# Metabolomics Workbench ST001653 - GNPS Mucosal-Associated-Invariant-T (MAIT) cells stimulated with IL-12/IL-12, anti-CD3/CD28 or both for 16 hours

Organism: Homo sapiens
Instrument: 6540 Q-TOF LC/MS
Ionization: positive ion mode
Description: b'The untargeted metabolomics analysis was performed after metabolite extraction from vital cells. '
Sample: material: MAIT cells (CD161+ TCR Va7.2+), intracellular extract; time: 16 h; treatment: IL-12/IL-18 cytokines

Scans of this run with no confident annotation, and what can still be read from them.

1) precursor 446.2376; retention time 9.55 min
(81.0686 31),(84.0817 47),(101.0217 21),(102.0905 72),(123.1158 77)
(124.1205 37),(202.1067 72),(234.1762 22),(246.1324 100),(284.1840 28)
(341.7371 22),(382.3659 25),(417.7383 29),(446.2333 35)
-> Precursor loses C6H10O5 to 284.1840.

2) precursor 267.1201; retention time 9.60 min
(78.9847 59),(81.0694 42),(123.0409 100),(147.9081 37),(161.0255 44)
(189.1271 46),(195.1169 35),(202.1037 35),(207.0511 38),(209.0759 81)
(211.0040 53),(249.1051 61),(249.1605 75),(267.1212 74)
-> Tentative composition C12H20NaO5+. Some main peaks are unassigned, so the spectrum may be mixed.

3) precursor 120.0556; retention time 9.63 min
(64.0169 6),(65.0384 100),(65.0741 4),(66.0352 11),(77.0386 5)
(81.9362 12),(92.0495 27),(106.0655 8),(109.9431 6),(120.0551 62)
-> Likely Benzotriazole, c1ccc2n[nH]nc2c1 (C6H5N3, [M+H]+). Confidence 0.88.
Chance of each structure for C6H5N3 [M+H]+: Benzotriazole, c1ccc2n[nH]nc2c1 (0.88); not listed (0.12)
Peak formulas, by exact mass: 65.0384 = C5H5+ (CHN3 lost); 120.0551 = C6H6N3+ precursor

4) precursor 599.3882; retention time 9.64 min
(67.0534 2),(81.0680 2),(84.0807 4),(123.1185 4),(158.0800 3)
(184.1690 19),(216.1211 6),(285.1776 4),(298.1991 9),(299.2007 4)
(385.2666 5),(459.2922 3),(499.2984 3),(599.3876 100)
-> Unknown.

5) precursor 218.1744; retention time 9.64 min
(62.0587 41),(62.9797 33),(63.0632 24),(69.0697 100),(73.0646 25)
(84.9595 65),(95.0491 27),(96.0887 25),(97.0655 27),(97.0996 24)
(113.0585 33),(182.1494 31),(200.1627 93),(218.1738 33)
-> Tentative composition C11H24NO3+.

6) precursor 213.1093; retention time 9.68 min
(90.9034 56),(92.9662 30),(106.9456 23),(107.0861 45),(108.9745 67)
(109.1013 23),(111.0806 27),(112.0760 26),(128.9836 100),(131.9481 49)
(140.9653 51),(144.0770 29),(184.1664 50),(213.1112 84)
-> No annotation.

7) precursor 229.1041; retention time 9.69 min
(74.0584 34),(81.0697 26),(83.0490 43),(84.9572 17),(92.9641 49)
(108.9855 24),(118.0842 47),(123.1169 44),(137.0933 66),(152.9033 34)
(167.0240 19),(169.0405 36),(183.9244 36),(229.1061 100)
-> No annotation.

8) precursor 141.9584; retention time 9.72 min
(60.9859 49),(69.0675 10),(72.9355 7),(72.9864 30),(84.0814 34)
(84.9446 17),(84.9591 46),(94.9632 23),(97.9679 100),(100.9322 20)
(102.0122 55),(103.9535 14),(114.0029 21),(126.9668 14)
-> Reads as inorganic or metal-containing ion. Confidence 0.65.

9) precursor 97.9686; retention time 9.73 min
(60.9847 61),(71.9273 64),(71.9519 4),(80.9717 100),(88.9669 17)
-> Reads as inorganic or metal-containing ion. Confidence 0.65.

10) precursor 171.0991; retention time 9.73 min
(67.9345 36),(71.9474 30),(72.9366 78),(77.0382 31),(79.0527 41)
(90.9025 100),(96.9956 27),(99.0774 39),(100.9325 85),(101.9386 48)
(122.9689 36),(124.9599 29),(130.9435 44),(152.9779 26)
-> No annotation.

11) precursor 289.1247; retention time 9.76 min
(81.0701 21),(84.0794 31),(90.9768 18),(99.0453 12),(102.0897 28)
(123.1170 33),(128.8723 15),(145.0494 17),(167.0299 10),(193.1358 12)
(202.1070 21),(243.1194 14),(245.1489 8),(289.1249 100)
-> Precursor loses CH2O2 to 243.1194.

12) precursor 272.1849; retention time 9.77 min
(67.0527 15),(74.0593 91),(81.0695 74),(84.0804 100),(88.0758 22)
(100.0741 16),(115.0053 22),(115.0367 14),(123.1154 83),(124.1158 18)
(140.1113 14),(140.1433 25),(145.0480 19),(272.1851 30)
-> C14H26NO4+; most likely C14H25NO4 as [M+H]+. No structure assigned. Confidence 0.79.
Peak formulas, by exact mass: 74.0593 = C3H8NO+; 81.0695 = C6H9+; 84.0804 = C5H10N+; 88.0758 = C4H10NO+; 140.1433 = C9H18N+; 272.1851 = C14H26NO4+ precursor

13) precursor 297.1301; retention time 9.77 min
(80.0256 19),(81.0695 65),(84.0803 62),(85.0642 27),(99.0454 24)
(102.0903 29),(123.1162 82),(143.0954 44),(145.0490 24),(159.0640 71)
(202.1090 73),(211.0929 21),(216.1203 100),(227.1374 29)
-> Not annotated.

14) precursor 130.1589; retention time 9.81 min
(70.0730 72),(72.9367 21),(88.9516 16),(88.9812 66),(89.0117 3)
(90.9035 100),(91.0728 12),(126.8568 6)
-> Tentative composition C8H20N+. Some main peaks are unassigned, so the spectrum may be mixed.

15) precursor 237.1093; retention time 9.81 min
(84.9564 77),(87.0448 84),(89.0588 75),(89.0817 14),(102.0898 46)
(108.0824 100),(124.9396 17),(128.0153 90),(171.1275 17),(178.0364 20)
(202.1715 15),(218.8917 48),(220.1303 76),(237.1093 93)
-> Precursor loses C3H9N to 178.0364.

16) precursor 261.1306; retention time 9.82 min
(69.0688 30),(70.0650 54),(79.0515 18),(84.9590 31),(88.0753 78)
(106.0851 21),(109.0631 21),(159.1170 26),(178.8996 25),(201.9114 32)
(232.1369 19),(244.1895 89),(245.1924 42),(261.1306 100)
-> Unknown.

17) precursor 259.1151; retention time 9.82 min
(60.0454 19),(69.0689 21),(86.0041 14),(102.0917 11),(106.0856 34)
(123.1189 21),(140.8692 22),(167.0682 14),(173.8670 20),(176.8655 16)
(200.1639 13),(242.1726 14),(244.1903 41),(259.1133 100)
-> Unknown.

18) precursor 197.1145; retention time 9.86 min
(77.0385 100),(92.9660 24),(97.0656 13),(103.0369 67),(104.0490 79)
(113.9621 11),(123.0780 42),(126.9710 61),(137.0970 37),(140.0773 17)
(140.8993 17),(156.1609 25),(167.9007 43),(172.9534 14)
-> No annotation.

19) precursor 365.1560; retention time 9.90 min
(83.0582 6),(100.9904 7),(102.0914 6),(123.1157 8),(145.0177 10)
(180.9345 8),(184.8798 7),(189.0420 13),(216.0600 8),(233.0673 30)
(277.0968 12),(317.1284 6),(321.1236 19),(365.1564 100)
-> No annotation.

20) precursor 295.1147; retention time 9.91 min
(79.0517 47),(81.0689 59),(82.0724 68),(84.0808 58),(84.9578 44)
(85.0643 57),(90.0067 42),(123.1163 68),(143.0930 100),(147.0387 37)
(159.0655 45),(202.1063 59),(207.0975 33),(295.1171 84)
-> Unknown.

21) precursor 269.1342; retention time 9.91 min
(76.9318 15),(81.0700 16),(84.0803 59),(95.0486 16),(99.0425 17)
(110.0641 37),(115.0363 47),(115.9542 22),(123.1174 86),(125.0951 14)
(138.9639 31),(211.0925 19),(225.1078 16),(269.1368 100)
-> Not annotated.

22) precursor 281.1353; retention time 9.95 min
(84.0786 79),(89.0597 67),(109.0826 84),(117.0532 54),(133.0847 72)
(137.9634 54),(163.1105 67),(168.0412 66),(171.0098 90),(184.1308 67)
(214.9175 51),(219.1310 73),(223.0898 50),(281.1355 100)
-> No annotation.

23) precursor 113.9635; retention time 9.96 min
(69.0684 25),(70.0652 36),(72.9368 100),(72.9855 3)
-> Reads as inorganic or metal-containing ion. This scan alone may not settle the call. Confidence 0.72.

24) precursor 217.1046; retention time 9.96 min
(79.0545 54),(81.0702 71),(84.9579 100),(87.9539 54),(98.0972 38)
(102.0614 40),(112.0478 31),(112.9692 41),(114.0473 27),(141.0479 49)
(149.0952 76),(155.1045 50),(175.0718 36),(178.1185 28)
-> Not annotated.

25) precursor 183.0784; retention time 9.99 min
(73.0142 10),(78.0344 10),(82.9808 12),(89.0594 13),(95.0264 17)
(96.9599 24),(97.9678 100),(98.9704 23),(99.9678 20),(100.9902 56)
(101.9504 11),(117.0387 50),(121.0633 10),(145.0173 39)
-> Tentative composition C6H16O4P+. This scan alone may not settle the call. Some main peaks are unassigned, so the spectrum may be mixed.

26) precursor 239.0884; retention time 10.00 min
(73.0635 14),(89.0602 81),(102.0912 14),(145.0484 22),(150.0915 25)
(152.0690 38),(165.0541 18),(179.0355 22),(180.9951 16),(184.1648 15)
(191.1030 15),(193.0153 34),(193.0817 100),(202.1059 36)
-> Not annotated.

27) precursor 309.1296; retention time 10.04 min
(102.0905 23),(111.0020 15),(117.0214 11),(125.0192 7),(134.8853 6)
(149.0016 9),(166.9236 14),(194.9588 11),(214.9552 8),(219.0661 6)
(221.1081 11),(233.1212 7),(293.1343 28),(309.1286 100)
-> Not annotated.

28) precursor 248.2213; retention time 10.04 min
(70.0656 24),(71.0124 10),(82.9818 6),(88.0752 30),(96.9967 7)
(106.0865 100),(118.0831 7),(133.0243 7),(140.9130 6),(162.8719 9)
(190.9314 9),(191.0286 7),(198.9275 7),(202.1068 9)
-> C13H30NO3+; most likely C13H29NO3 as [M+H]+. No structure assigned. Confidence 0.84.
Peak formulas, by exact mass: 70.0656 = C4H8N+; 71.0124 = C3H3O2+; 88.0752 = C4H10NO+; 106.0865 = C4H12NO2+

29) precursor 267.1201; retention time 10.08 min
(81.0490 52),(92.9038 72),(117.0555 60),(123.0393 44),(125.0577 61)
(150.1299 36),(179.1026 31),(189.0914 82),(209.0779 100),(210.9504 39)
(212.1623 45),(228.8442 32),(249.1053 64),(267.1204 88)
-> Tentative composition C12H20NaO5+. Some main peaks are unassigned, so the spectrum may be mixed.
